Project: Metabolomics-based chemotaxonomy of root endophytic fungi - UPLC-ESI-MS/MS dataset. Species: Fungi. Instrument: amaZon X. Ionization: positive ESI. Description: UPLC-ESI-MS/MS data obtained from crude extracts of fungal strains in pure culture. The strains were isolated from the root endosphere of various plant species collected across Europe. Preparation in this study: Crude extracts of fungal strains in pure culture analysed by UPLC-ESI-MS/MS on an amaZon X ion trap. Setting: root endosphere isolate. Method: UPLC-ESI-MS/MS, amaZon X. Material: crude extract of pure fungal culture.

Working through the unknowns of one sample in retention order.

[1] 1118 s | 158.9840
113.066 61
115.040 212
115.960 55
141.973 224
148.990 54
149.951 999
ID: Reads as inorganic or metal-containing ion. (p = 0.65)

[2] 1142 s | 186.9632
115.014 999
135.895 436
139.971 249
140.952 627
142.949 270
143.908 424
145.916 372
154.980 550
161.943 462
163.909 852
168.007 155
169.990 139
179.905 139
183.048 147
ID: Reads as inorganic or metal-containing ion. (p = 0.65)
